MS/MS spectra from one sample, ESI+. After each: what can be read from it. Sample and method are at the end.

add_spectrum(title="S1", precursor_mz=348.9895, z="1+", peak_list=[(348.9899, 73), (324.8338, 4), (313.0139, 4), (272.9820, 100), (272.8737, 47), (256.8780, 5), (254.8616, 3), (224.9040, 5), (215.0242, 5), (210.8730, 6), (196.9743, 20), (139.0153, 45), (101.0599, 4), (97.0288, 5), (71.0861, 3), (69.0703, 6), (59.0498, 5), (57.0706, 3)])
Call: [M+Na]+ of C9H18Cl3O4P; probably Tris(1-chloro-2-propyl)phosphate, CC(CCl)OP(=O)(OC(C)CCl)OC(C)CCl or a near isomer. Estimated probability 0.80. tR 12.5 min.
Possible structures for C9H18Cl3O4P [M+Na]+ (probability): 0.47 Tris(1-chloro-2-propyl)phosphate, CC(CCl)OP(=O)(OC(C)CCl)OC(C)CCl | 0.09 Tris(3-chloropropyl) phosphate, O=P(OCCCCl)(OCCCCl)OCCCCl | 0.06 Tris(2-chloropropyl) phosphate, CC(Cl)COP(=O)(OCC(C)Cl)OCC(C)Cl | 0.05 bis(1-chloropropan-2-yl) 2-chloropropyl phosphate, CC(Cl)COP(=O)(OC(C)CCl)OC(C)CCl | 0.33 something else
Peaks: 348.9899 C9H18Cl3NaO4P+ (precursor) | 313.0139 C9H17Cl2NaO4P+ loss of HCl | 272.9820 C6H13Cl2NaO4P+ loss of C3H5Cl | 224.9040 C3H5Cl3O3P+ loss of C6H13NaO | 69.0703 C5H9+ | 59.0498 C3H7O+

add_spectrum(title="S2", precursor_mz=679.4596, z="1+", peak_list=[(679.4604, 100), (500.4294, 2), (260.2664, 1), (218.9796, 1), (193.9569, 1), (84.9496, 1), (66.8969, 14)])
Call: The ion is C33H68NaO12+. This ion alone may not settle the call. tR 12.6 min.

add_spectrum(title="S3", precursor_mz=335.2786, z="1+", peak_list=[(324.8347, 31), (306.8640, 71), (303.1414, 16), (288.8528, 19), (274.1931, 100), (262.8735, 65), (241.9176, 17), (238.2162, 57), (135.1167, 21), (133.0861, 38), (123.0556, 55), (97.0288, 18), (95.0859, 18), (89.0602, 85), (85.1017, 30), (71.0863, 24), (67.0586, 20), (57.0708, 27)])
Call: Best ion formula, uncertain: C18H39O5+. tR 12.6 min.

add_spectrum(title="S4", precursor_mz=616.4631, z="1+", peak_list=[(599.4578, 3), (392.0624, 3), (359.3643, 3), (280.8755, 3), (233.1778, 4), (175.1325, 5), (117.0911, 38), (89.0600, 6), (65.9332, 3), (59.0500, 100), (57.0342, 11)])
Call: Tentatively PPG (10), CC(O)COC(C)COC(C)COC(C)COC(C)COC(C)COC(C)COC(C)COC(C)COC(C)CO (C30H62O11, [M+NH4]+). Estimated probability 0.58. tR 12.7 min.
Possible structures for C30H62O11 [M+NH4]+ (probability): 0.58 PPG (10), CC(O)COC(C)COC(C)COC(C)COC(C)COC(C)COC(C)COC(C)COC(C)COC(C)CO | 0.06 CC(O)COC(C)COC(C)COC(C)COC(C)COCC(C)OCC(C)OCC(C)OCC(C)OCC(C)O | 0.36 something else
Peaks: 175.1325 C9H19O3+ | 117.0911 C6H13O2+ | 89.0600 C4H9O2+ | 59.0500 C3H7O+ | 57.0342 C3H5O+

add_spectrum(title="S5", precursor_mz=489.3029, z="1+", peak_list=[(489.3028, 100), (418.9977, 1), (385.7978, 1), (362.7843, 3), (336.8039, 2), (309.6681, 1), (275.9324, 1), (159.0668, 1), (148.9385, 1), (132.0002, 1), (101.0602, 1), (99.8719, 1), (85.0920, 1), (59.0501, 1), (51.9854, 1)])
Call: The ion is C23H46NaO9+. This ion alone may not settle the call. tR 12.7 min.

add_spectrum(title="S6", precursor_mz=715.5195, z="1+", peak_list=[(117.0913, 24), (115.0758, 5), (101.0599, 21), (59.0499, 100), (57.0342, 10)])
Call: Likely PPG (12), CC(O)COC(C)COC(C)COC(C)COC(C)COC(C)COC(C)COC(C)COC(C)COC(C)COC(C)COC(C)CO (C36H74O13, [M+H]+). Estimated probability 0.89. tR 12.8 min.
Possible structures for C36H74O13 [M+H]+ (probability): 0.89 PPG (12), CC(O)COC(C)COC(C)COC(C)COC(C)COC(C)COC(C)COC(C)COC(C)COC(C)COC(C)COC(C)CO | 0.11 something else
Peaks: 117.0913 C6H13O2+ | 115.0758 C6H11O2+ | 101.0599 C5H9O2+ | 59.0499 C3H7O+ | 57.0342 C3H5O+

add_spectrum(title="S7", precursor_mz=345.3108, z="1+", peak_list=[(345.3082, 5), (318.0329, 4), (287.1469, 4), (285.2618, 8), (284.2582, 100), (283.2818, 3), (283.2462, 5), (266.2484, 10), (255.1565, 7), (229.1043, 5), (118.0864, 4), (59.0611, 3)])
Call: Tentative formulas, best first: C19H41N2O3+, score 0.47. tR 12.8 min.

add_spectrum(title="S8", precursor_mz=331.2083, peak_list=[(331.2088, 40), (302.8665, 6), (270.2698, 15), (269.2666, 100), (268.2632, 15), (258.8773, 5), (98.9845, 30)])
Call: The ion is C15H32NaO6+. This ion alone may not settle the call. Much of the strong signal is not assigned to this ion. tR 12.8 min.

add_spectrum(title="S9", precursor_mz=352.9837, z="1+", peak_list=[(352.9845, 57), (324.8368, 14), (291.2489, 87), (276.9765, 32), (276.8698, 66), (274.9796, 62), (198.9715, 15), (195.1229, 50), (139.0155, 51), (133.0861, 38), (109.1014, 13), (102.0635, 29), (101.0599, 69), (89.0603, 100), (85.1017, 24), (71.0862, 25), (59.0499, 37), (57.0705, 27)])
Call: Low-mass fragments fit 133.0861 C6H13O3+, 109.1014 C8H13+, 101.0599 C5H9O2+, 89.0603 C4H9O2+, 85.1017 C6H13+, 71.0862 C5H11+, 59.0499 C3H7O+, 57.0705 C4H9+. tR 12.8 min.

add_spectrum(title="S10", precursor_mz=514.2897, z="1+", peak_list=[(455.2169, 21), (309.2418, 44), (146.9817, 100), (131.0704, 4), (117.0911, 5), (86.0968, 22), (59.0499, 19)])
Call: Probably LPC 16:2, C24H46NO7P, as [M+Na]+. Estimated probability 0.78. tR 12.9 min.
Peaks: 455.2169 C21H37NaO7P+ loss of C3H9N | 309.2418 C17H34NaO3+ | 146.9817 C2H5NaO4P+ | 131.0704 C6H11O3+ | 117.0911 C6H13O2+ | 86.0968 C5H12N+ | 59.0499 C3H7O+

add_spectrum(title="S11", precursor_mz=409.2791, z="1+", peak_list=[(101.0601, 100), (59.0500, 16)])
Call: Tentative formulas, best first: C20H41O8+, score 0.49. Low-mass fragments fit 101.0601 C5H9O2+. tR 13.0 min.

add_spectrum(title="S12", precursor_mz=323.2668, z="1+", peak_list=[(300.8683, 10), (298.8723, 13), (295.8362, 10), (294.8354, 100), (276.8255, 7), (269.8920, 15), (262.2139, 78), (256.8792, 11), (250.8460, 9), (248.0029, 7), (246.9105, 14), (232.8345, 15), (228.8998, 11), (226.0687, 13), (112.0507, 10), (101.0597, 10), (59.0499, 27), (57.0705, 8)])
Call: Best ion formula, uncertain: C17H36N2NaO2+. Much of the strong signal is not assigned to this ion. tR 13.0 min.

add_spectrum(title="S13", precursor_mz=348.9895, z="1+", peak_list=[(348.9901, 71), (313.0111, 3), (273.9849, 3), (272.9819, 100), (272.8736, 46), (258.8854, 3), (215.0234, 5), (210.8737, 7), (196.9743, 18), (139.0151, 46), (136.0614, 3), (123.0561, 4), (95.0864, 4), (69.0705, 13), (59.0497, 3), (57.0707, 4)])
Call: [M+Na]+ of C9H18Cl3O4P; probably Tris(1-chloro-2-propyl)phosphate, CC(CCl)OP(=O)(OC(C)CCl)OC(C)CCl or a near isomer. Likely class: Organic phosphoric acids and derivatives. Estimated probability 0.80. tR 13.0 min.
Possible structures for C9H18Cl3O4P [M+Na]+ (probability): 0.47 Tris(1-chloro-2-propyl)phosphate, CC(CCl)OP(=O)(OC(C)CCl)OC(C)CCl | 0.09 Tris(3-chloropropyl) phosphate, O=P(OCCCCl)(OCCCCl)OCCCCl | 0.06 Tris(2-chloropropyl) phosphate, CC(Cl)COP(=O)(OCC(C)Cl)OCC(C)Cl | 0.05 bis(1-chloropropan-2-yl) 2-chloropropyl phosphate, CC(Cl)COP(=O)(OC(C)CCl)OC(C)CCl | 0.33 something else
Peaks: 348.9901 C9H18Cl3NaO4P+ (precursor) | 272.9819 C6H13Cl2NaO4P+ loss of C3H5Cl | 95.0864 C7H11+ | 69.0705 C5H9+ | 57.0707 C4H9+

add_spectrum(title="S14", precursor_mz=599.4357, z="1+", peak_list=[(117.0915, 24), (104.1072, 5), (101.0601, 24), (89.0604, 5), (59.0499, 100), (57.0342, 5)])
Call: [M+H]+ of C30H62O11; a weak lead is CC(O)COC(C)COC(C)COC(C)COC(C)COCC(C)OCC(C)OCC(C)OCC(C)OCC(C)O or something close to it. Estimated probability 0.52. tR 13.1 min.
Possible structures for C30H62O11 [M+H]+ (probability): 0.30 PPG (10), CC(O)COC(C)COC(C)COC(C)COC(C)COC(C)COC(C)COC(C)COC(C)COC(C)CO | 0.13 CC(O)COC(C)COC(C)COC(C)COC(C)COCC(C)OCC(C)OCC(C)OCC(C)OCC(C)O | 0.57 something else
Peaks: 117.0915 C6H13O2+ | 101.0601 C5H9O2+ | 89.0604 C4H9O2+ | 59.0499 C3H7O+ | 57.0342 C3H5O+

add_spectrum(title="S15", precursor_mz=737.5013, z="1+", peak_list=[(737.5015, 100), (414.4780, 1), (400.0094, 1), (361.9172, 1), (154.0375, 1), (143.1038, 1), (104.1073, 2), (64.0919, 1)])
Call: The ion is C36H74NaO13+. This ion alone may not settle the call. tR 13.1 min.

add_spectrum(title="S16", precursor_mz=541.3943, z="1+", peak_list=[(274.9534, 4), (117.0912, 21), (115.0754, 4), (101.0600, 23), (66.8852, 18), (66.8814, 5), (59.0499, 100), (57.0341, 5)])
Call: Likely PPG (9), CC(O)COC(C)COC(C)COC(C)COC(C)COC(C)COC(C)COC(C)COC(C)CO (C27H56O10, [M+H]+). Estimated probability 0.70. tR 13.1 min.
Possible structures for C27H56O10 [M+H]+ (probability): 0.70 PPG (9), CC(O)COC(C)COC(C)COC(C)COC(C)COC(C)COC(C)COC(C)COC(C)CO | 0.30 something else
Peaks: 117.0912 C6H13O2+ | 101.0600 C5H9O2+ | 59.0499 C3H7O+ | 57.0341 C3H5O+

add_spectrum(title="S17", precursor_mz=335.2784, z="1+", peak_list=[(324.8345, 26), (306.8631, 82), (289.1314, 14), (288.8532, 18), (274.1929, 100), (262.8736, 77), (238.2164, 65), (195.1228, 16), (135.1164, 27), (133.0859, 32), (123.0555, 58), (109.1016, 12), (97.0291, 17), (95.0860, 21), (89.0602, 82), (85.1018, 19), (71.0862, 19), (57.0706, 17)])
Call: Best ion formula, uncertain: C18H39O5+. Much of the strong signal is not assigned to this ion. tR 13.1 min.

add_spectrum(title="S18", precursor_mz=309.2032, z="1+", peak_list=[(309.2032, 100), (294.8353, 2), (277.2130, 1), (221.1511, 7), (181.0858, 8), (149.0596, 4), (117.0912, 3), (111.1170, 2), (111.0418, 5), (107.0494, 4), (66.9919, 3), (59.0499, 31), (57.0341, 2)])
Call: Tentatively 2,2,4-Trimethyl-1,3-pentadienol diisobutyrate, CC(C)C(=O)OCC(C)(C)C(OC(=O)C(C)C)C(C)C (C16H30O4, [M+Na]+). Estimated probability 0.51. tR 13.1 min.
Possible structures for C16H30O4 [M+Na]+ (probability): 0.51 2,2,4-Trimethyl-1,3-pentadienol diisobutyrate, CC(C)C(=O)OCC(C)(C)C(OC(=O)C(C)C)C(C)C | 0.49 something else
Peaks: 309.2032 C16H30NaO4+ (precursor) | 221.1511 C12H22NaO2+ loss of C4H8O2 | 117.0912 C6H13O2+ loss of C10H17NaO2 | 111.1170 C8H15+ loss of C8H15NaO4 | 111.0418 C4H8NaO2+ loss of C12H22O2 | 107.0494 C7H7O+ | 59.0499 C3H7O+ | 57.0341 C3H5O+

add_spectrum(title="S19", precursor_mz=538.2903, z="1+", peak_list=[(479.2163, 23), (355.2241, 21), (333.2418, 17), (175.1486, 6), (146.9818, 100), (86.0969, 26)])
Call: Likely formula C26H46NO7P ([M+Na]+, ion C26H46NNaO7P+). Estimated probability 0.93. tR 13.2 min.
Peaks: 333.2418 C19H34NaO3+ | 175.1486 C13H19+ | 146.9818 C2H5NaO4P+ | 86.0969 C5H12N+

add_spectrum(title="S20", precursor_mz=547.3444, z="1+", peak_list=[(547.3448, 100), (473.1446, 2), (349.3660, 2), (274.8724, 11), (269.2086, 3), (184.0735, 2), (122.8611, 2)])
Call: Best ion formula, uncertain: C26H52NaO10+. This ion alone may not settle the call. tR 13.2 min.

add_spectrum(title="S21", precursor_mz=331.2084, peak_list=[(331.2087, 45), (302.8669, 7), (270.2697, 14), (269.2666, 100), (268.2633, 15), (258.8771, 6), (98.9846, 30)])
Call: The ion is C15H32NaO6+. This ion alone may not settle the call. Much of the strong signal is not assigned to this ion. tR 13.2 min.

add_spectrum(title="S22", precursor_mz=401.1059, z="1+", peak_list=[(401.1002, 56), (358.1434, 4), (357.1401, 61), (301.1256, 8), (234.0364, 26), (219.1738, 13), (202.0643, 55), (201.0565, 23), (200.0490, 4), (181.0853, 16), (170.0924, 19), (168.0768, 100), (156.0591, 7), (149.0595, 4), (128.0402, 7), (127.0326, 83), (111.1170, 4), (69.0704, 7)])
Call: Best ion formula, uncertain: C14H21N6O4S2+. Estimated probability 0.54. tR 13.2 min.
Possible structures for C14H20N6O4S2 [M+H]+ (probability): 0.45 ovothiol A disulfide, Cn1cnc(SSc2ncn(C)c2CC(N)C(=O)O)c1CC(N)C(=O)O | 0.55 something else
Peaks: 234.0364 C7H12N3O2S2+ loss of C7H9N3O2 | 219.1738 C13H21N3+• | 202.0643 C7H12N3O2S+ loss of C7H9N3O2S | 181.0853 C8H11N3O2+• | 170.0924 C7H12N3O2+ | 168.0768 C7H10N3O2+ | 156.0591 C6H10N3S+ | 127.0326 C5H7N2S+ | 111.1170 C8H15+ | 69.0704 C5H9+

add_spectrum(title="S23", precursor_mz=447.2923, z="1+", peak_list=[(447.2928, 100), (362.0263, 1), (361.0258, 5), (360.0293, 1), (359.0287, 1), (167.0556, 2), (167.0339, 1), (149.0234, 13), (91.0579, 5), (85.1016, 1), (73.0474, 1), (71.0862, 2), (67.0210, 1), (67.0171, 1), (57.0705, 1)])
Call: The ion is C21H44NaO8+. This ion alone may not settle the call. tR 13.3 min.

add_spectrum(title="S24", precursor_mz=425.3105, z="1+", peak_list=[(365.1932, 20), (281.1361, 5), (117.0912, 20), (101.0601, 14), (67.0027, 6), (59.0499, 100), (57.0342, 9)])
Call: Likely PPG (7), CC(O)COC(C)COC(C)COC(C)COC(C)COC(C)COC(C)CO (C21H44O8, [M+H]+). Estimated probability 0.71. tR 13.3 min.
Possible structures for C21H44O8 [M+H]+ (probability): 0.71 PPG (7), CC(O)COC(C)COC(C)COC(C)COC(C)COC(C)COC(C)CO | 0.29 something else
Peaks: 117.0912 C6H13O2+ | 101.0601 C5H9O2+ | 67.0027 H3O4+ | 59.0499 C3H7O+ | 57.0342 C3H5O+

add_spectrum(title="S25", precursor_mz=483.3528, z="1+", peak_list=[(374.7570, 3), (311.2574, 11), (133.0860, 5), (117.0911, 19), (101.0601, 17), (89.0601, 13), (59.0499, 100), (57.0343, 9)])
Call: Tentatively PPG (8), CC(O)COC(C)COC(C)COC(C)COC(C)COC(C)COC(C)COC(C)CO (C24H50O9, [M+H]+). Estimated probability 0.57. tR 13.4 min.
Possible structures for C24H50O9 [M+H]+ (probability): 0.57 PPG (8), CC(O)COC(C)COC(C)COC(C)COC(C)COC(C)COC(C)COC(C)CO | 0.43 something else
Peaks: 133.0860 C6H13O3+ | 117.0911 C6H13O2+ | 101.0601 C5H9O2+ | 89.0601 C4H9O2+ | 59.0499 C3H7O+ | 57.0343 C3H5O+

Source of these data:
Source: Bathymodiolus childressi
Mass spectrometer: Q Exactive
Preparation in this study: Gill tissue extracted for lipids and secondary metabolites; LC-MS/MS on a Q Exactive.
Material: gill tissue
Title: Bathymodiolus comp
